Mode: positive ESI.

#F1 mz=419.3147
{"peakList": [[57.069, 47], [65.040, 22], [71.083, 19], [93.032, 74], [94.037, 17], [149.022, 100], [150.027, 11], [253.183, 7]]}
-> Composition C26H43O4+; not identified further. A better scan would help confirm this. Some main peaks are unassigned, so the spectrum may be mixed. tR 12.7 min.

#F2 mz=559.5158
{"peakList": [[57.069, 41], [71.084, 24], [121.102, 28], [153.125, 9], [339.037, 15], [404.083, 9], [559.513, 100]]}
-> Ion formula probably C34H68N2NaO2+. Another ion of the same compound would help confirm this. tR 12.7 min.

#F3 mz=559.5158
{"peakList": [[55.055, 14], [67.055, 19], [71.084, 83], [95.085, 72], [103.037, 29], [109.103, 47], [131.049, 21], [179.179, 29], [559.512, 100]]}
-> By mass alone: 95.085 C7H11+, 67.055 C5H7+, 55.055 C4H7+. No confident formula. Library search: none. tR 12.7 min.

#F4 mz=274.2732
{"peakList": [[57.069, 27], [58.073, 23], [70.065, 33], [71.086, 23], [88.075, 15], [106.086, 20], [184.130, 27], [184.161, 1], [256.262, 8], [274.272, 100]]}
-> Precursor loses H2O to 256.262. By mass alone: 106.086 C4H12NO2+, 88.075 C4H10NO+, 71.086 C5H11+, 70.065 C4H8N+, 57.069 C4H9+. No confident formula. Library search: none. tR 12.8 min.

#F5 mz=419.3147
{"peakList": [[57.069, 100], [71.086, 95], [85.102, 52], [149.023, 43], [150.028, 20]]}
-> Tentative formulas, best first: C26H43O4+ (score 0.77, explains 88%). The first would be C26H42O4 as [M+H]+. Under C26H43O4+: main product ions: 149.023 C8H5O3+, 85.102 C6H13+, 71.086 C5H11+, 57.069 C4H9+. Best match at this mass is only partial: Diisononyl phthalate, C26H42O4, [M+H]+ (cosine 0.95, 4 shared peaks). tR 12.8 min.

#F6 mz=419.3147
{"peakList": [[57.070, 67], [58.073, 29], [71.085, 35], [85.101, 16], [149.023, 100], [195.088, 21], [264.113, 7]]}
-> Tentative formulas, best first: C26H43O4+ (score 0.70, explains 65%). The first would be C26H42O4 as [M+H]+. Under C26H43O4+: fragment formulas: 149.023 C8H5O3+, 85.101 C6H13+, 71.085 C5H11+, 57.070 C4H9+. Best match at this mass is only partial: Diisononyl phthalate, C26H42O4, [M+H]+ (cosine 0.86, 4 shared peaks). tR 12.8 min.

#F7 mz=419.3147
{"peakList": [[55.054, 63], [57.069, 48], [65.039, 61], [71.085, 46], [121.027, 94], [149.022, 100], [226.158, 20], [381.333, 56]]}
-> Composition C26H43O4+; not identified further. A better scan would help confirm this. tR 12.8 min.

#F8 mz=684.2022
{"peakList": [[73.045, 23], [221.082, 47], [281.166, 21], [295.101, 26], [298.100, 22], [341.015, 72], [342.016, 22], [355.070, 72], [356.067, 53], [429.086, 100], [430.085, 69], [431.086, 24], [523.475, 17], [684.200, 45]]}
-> Likely siloxane background ion. A better scan would help confirm this. tR 12.8 min.

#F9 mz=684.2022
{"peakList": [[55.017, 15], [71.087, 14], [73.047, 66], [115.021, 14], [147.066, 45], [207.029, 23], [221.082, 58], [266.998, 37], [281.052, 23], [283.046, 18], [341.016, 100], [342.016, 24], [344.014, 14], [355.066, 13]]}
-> Likely siloxane background ion. tR 12.8 min.

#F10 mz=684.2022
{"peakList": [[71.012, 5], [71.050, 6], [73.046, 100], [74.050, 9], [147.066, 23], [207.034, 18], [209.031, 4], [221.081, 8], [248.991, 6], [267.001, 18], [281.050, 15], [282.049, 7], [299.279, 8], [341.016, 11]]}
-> Likely siloxane background ion. tR 12.8 min.

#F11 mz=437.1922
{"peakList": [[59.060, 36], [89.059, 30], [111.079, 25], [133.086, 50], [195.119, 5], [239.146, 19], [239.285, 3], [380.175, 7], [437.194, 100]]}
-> Ion formula probably C24H30NaO6+. A better scan would help confirm this. tR 12.8 min.

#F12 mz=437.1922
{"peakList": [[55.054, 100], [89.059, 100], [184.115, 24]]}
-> Likely formula C24H30O6 ([M+Na]+, ion C24H30NaO6+). A better scan would help confirm this. tR 12.8 min.
Ranked candidates for C24H30O6 [M+Na]+: Eplerenone, COC(=O)C1CC2=CC(=O)CCC2(C)C23OC2CC2(C)C(CCC24CCC(=O)O4)C13 0.35; none of these 0.65
Peaks: m/z 55.054 C4H7+

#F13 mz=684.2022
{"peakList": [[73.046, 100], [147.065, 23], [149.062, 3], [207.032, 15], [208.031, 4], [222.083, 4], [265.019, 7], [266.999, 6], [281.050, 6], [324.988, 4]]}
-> Likely siloxane background ion. tR 12.8 min.

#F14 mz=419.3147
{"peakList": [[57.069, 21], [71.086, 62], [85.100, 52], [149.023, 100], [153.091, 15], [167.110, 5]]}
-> Tentative formulas, best first: C26H43O4+ (score 0.76, explains 81%). The first would be C26H42O4 as [M+H]+. Under C26H43O4+: assigned ions: 153.091 C9H13O2+, 149.023 C8H5O3+, 85.100 C6H13+, 71.086 C5H11+. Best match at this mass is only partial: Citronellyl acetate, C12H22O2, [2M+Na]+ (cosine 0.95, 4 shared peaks). tR 12.8 min.

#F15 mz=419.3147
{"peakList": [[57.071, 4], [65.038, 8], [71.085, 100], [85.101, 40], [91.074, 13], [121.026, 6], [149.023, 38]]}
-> By mass alone: 85.101 C6H13+, 71.085 C5H11+, 65.038 C5H5+. No confident formula. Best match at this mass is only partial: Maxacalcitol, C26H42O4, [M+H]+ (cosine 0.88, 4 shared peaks). tR 12.8 min.

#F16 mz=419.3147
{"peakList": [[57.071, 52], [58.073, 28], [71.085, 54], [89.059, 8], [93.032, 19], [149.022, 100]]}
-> Composition C26H43O4+; not identified further. A better scan would help confirm this. Some main peaks are unassigned, so the spectrum may be mixed. tR 12.8 min.

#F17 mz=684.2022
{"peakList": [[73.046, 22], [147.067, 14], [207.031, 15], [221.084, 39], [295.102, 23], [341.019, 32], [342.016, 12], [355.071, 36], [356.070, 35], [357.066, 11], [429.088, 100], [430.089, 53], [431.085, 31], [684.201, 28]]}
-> Likely siloxane background ion. tR 12.8 min.

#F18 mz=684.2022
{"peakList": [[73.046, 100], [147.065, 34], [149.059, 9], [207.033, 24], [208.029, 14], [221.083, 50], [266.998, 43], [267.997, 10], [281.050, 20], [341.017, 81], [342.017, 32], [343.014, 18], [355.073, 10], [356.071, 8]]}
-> Likely siloxane background ion. tR 12.8 min.

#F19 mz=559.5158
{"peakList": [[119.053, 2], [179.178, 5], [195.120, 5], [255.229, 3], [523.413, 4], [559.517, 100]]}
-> Composition C34H68N2NaO2+; not identified further. Another ion of the same compound would help confirm this. tR 12.8 min.

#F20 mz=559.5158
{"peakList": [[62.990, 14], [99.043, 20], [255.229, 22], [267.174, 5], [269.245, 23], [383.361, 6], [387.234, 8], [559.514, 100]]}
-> Ion formula probably C34H68N2NaO2+. Another ion of the same compound would help confirm this. tR 12.8 min.

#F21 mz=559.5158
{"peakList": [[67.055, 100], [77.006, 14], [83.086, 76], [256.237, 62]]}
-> Ion formula probably C34H68N2NaO2+. Another ion of the same compound would help confirm this. tR 12.8 min.
Peaks: m/z 67.055 C5H7+; m/z 83.086 C6H11+

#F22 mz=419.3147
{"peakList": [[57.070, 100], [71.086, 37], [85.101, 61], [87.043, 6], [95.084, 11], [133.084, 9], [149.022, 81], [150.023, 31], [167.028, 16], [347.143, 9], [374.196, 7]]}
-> Likely formula C26H42O4 ([M+H]+, ion C26H43O4+). Class: Benzene and substituted derivatives. A better scan would help confirm this. tR 12.8 min.
Ranked candidates for C26H42O4 [M+H]+: Diisononyl phthalate, CC(C)CCCCCCOC(=O)c1ccccc1C(=O)OCCCCCCC(C)C 0.30; Octyl decyl phthalate, CCCCCCCCCCOC(=O)c1ccccc1C(=O)OCCCCCCCC 0.04; Bis(3,5,5-trimethylhexyl) phthalate, CC(CCOC(=O)c1ccccc1C(=O)OCCC(C)CC(C)(C)C)CC(C)(C)C 0.04; Dinonyl phthalate, CCCCCCCCCOC(=O)c1ccccc1C(=O)OCCCCCCCCC 0.04; none of these 0.58
Peaks: m/z 57.070 C4H9+; m/z 71.086 C5H11+; m/z 85.101 C6H13+; m/z 87.043 C4H7O2+

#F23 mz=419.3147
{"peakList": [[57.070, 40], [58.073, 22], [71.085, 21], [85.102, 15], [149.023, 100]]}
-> Tentative formulas, best first: C26H43O4+ (score 0.72, explains 84%). The first would be C26H42O4 as [M+H]+. Under C26H43O4+: fragments: 149.023 C8H5O3+, 85.102 C6H13+, 71.085 C5H11+, 57.070 C4H9+. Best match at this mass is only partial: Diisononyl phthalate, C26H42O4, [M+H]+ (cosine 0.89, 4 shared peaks). tR 12.8 min.

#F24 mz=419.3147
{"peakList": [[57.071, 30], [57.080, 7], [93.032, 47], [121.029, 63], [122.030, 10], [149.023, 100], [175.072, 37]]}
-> Composition C26H43O4+; not identified further. Class: Benzene and substituted derivatives. A better scan would help confirm this. tR 12.8 min.
Ranked candidates for C26H42O4 [M+H]+: Diisononyl phthalate, CC(C)CCCCCCOC(=O)c1ccccc1C(=O)OCCCCCCC(C)C 0.29; Dinonyl phthalate, CCCCCCCCCOC(=O)c1ccccc1C(=O)OCCCCCCCCC 0.04; Octyl decyl phthalate, CCCCCCCCCCOC(=O)c1ccccc1C(=O)OCCCCCCCC 0.04; none of these 0.63
Peaks: m/z 121.029 C7H5O2+; m/z 149.023 C8H5O3+

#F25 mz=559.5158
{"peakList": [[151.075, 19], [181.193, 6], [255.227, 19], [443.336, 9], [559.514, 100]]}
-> Ion formula probably C34H68N2NaO2+. Another ion of the same compound would help confirm this. tR 12.8 min.

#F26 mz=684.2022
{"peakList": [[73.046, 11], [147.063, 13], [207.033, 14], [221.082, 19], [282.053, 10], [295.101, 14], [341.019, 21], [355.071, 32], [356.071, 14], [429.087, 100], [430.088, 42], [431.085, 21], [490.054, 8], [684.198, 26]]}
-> Likely siloxane background ion. tR 12.8 min.

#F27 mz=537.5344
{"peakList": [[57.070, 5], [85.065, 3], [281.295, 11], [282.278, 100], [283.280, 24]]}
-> [M+H]+ of C34H68N2O2; a weak lead is N-[2-(hexadecanoylamino)ethyl]hexadecanamide, CCCCCCCCCCCCCCCC(=O)NCCNC(=O)CCCCCCCCCCCCCCC or something close to it. tR 12.8 min.
Ranked candidates for C34H68N2O2 [M+H]+: N-[2-(hexadecanoylamino)ethyl]hexadecanamide, CCCCCCCCCCCCCCCC(=O)NCCNC(=O)CCCCCCCCCCCCCCC 0.50; none of these 0.50
Peaks: m/z 57.070 C4H9+; m/z 281.295 C18H37N2+; m/z 282.278 C18H36NO+

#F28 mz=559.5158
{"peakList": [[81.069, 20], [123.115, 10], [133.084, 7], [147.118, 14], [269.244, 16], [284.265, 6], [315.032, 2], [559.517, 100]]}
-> Ion formula probably C34H68N2NaO2+. Another ion of the same compound would help confirm this. tR 12.9 min.

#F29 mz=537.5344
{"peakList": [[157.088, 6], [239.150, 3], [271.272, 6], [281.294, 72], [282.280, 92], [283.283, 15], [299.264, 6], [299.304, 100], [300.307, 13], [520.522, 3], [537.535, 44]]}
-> Likely formula C34H68N2O2 ([M+H]+, ion C34H69N2O2+). A better scan would help confirm this. tR 12.9 min.
Ranked candidates for C34H68N2O2 [M+H]+: N-[2-(hexadecanoylamino)ethyl]hexadecanamide, CCCCCCCCCCCCCCCC(=O)NCCNC(=O)CCCCCCCCCCCCCCC 0.45; none of these 0.55
Peaks: m/z 281.294 C18H37N2+; m/z 282.280 C18H36NO+; m/z 537.535 C34H69N2O2+ (precursor)

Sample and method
Organism or sample type: Tunicata
Instrument: 6545 Q-TOF LC/MS
Preparation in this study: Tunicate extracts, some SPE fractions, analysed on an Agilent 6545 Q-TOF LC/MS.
Material: tunicate
Method: Agilent 6545 Q-TOF LC/MS
Project: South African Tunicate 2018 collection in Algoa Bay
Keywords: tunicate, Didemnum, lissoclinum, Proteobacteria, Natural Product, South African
